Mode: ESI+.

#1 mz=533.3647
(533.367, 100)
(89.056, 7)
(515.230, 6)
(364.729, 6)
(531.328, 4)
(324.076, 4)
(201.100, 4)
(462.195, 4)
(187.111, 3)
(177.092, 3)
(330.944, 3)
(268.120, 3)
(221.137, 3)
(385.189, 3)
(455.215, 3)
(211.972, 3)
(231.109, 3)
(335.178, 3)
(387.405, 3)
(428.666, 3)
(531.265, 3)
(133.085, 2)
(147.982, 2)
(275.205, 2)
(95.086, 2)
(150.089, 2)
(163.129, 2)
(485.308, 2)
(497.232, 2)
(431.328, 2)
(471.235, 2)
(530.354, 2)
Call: Tentative composition C32H53O4S+. A better scan would help confirm this. RT = 6.0 min

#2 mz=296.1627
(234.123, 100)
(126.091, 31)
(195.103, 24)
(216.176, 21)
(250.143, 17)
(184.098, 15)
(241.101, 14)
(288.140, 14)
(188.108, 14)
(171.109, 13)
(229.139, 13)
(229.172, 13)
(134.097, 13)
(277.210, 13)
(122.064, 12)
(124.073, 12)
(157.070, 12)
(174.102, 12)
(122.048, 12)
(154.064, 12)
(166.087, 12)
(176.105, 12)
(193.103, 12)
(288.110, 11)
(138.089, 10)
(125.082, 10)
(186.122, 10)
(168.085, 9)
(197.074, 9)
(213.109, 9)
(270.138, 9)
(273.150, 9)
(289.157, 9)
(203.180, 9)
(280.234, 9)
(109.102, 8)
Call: Small ions: 166.087 C9H12NO2+, 134.097 C9H12N+, 109.102 C8H13+. Formula: undetermined. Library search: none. RT = 6.2 min

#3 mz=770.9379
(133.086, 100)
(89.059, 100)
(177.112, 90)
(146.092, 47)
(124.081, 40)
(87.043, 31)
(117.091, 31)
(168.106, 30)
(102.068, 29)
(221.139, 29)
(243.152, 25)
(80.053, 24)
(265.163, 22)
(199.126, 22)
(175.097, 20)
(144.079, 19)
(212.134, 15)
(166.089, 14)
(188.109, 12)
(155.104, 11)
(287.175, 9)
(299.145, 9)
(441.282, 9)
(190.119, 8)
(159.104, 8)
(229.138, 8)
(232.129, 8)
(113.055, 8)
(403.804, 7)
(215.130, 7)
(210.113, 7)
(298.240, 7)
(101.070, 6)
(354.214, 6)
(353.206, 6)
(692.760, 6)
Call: Small ions: 146.092 C5H12N3O2+, 101.070 C4H9N2O+, 89.059 C4H9O2+, 87.043 C4H7O2+. Commonly read as 89.059 (polyethylene glycol unit), though other structures fit. Formula: undetermined. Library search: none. RT = 5.0 min

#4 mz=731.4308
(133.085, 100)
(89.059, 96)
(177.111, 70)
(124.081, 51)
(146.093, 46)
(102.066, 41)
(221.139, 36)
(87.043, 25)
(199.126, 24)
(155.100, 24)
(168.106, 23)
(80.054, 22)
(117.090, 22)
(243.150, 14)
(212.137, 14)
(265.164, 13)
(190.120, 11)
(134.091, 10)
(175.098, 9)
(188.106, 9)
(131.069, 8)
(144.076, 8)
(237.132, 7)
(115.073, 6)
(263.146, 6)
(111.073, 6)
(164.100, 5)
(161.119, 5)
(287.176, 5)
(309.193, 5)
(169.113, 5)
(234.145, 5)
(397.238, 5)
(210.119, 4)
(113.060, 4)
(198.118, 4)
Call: Small ions: 89.059 C4H9O2+, 87.043 C4H7O2+. Commonly read as 89.059 (polyethylene glycol unit), though other structures fit. Formula: undetermined. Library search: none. RT = 5.0 min

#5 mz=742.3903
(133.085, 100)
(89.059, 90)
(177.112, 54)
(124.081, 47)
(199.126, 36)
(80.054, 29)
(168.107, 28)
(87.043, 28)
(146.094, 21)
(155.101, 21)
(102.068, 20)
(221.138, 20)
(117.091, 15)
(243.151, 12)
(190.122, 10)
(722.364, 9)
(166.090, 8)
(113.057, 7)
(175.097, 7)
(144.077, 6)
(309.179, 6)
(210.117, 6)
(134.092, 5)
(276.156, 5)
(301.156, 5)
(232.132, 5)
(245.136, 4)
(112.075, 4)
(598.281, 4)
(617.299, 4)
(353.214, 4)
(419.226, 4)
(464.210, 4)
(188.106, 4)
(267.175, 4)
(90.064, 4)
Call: Small ions: 117.091 C6H13O2+, 89.059 C4H9O2+, 87.043 C4H7O2+. Commonly read as 89.059 (polyethylene glycol unit), though other structures fit. Formula: undetermined. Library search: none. RT = 5.0 min

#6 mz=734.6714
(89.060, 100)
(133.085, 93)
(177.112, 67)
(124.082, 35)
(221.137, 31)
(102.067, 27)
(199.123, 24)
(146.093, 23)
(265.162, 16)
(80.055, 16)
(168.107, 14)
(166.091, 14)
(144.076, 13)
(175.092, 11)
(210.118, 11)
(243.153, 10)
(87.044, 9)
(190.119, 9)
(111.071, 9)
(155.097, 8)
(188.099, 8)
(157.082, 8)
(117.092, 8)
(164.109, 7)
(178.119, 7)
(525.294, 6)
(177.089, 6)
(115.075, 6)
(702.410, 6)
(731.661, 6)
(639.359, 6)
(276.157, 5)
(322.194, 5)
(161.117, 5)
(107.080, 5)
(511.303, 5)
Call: Small ions: 144.076 C5H10N3O2+, 89.060 C4H9O2+, 87.044 C4H7O2+. Commonly read as 89.060 (polyethylene glycol unit), though other structures fit. Formula: undetermined. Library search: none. RT = 4.8 min

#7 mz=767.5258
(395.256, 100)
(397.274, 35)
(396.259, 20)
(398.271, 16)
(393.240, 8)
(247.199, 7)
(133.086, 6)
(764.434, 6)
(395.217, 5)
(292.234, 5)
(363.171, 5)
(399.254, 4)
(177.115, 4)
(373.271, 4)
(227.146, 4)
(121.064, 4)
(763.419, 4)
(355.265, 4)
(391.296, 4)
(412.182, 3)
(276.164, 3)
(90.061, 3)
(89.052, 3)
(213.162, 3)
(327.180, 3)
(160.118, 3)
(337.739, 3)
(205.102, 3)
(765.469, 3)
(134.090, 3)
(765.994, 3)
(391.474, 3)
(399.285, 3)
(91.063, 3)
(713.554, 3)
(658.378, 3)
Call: Tentative composition C48H72NaO6+. Likely class: Steroids and steroid derivatives. RT = 6.5 min.
Assigned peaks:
363.171 = C25H24NaO+
395.217 = C23H32NaO4+
397.274 = C26H37O3+
399.254 = C25H35O4+

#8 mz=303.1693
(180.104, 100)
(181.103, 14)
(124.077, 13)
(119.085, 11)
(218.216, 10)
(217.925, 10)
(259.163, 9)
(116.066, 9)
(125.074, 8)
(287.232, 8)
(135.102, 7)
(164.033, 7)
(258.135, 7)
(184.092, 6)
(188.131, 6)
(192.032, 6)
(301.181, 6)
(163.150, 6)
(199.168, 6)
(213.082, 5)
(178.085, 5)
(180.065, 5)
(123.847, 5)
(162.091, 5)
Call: Tentative composition C17H23N2O3+. Possibly formed in the source. RT = 4.9 min

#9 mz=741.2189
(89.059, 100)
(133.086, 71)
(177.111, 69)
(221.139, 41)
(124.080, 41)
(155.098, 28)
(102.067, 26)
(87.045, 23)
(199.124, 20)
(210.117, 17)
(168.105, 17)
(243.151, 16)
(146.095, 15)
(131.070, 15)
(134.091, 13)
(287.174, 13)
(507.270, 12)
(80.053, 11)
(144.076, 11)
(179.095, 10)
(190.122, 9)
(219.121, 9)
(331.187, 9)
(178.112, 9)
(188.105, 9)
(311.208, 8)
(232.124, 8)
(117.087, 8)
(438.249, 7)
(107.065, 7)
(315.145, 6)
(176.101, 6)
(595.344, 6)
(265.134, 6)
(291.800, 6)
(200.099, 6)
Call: Small ions: 146.095 C10H12N+, 144.076 C5H10N3O2+, 131.070 C6H11O3+, 89.059 C4H9O2+, 87.045 C4H7O2+. Commonly read as 89.059 (polyethylene glycol unit), though other structures fit. Formula: undetermined. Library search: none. RT = 4.8 min

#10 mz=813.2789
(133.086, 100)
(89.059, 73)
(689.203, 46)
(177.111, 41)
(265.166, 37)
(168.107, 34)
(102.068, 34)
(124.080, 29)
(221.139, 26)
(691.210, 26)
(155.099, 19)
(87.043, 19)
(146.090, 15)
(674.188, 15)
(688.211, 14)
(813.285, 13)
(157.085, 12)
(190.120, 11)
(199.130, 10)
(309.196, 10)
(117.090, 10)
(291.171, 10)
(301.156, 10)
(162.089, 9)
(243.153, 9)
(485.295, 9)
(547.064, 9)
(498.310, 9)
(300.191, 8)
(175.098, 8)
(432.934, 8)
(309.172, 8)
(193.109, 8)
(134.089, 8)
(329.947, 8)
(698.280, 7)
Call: Small ions: 89.059 C4H9O2+, 87.043 C4H7O2+. Commonly read as 89.059 (polyethylene glycol unit), though other structures fit. Formula: undetermined. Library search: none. RT = 5.0 min

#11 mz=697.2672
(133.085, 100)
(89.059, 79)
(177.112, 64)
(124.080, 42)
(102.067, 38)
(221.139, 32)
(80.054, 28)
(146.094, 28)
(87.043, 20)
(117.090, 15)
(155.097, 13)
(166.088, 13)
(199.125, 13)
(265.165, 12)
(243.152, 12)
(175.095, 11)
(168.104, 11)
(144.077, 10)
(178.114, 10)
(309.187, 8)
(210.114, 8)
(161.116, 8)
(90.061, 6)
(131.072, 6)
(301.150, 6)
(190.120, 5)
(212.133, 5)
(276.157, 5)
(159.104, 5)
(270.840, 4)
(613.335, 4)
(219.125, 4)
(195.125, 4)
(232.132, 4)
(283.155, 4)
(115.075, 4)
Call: Small ions: 89.059 C4H9O2+, 87.043 C4H7O2+. Commonly read as 89.059 (polyethylene glycol unit), though other structures fit. Formula: undetermined. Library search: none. RT = 5.0 min

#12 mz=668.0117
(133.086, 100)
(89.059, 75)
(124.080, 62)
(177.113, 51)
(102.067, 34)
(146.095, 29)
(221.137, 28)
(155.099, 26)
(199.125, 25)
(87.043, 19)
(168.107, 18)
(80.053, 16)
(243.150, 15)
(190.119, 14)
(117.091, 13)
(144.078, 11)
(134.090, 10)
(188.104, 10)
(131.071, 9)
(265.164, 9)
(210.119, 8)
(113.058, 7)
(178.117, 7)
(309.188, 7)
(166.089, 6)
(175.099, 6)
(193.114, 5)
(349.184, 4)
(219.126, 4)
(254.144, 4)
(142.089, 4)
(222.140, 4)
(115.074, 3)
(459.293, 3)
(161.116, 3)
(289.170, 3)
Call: Small ions: 131.071 C6H11O3+, 89.059 C4H9O2+, 87.043 C4H7O2+. Commonly read as 89.059 (polyethylene glycol unit), though other structures fit. Formula: undetermined. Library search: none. RT = 4.8 min

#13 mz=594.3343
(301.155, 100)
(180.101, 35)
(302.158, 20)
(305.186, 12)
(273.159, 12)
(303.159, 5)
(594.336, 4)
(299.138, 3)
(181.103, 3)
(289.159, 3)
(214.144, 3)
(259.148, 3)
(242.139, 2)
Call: Tentative composition C33H45N4O6+. What was isolated is the M+1 isotope of that ion. RT = 6.1 min

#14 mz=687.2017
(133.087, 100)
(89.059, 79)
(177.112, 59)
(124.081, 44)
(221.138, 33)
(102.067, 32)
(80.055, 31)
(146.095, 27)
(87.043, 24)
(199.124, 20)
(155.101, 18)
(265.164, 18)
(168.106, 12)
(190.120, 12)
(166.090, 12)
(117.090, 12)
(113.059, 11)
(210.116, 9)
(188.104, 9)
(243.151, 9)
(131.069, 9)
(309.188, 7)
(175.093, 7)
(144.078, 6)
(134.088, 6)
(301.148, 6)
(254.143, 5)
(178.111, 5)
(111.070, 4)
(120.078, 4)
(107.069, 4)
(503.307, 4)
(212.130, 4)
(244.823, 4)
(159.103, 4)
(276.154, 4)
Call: Small ions: 89.059 C4H9O2+, 87.043 C4H7O2+. Commonly read as 89.059 (polyethylene glycol unit), though other structures fit. Formula: undetermined. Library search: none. RT = 5.0 min

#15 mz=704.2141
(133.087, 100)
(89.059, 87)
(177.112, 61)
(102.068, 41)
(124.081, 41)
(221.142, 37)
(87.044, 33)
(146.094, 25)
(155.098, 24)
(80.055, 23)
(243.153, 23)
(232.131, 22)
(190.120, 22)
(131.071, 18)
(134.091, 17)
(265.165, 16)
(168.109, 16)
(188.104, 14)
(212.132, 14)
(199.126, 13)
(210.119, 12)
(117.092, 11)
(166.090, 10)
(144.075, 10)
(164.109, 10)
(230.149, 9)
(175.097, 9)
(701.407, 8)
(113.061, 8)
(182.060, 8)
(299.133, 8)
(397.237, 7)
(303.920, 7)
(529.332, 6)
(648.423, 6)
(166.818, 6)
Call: Small ions: 89.059 C4H9O2+, 87.044 C4H7O2+. Commonly read as 89.059 (polyethylene glycol unit), though other structures fit. Formula: undetermined. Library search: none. RT = 4.8 min

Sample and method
Sample origin: Homo sapiens
Acquired on: maXis impact HD
Study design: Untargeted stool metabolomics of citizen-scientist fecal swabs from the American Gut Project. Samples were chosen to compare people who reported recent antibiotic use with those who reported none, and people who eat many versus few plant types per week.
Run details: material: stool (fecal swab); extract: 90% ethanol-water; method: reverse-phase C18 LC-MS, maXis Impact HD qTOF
Study: American Gut Phase 1 - Metabolomics
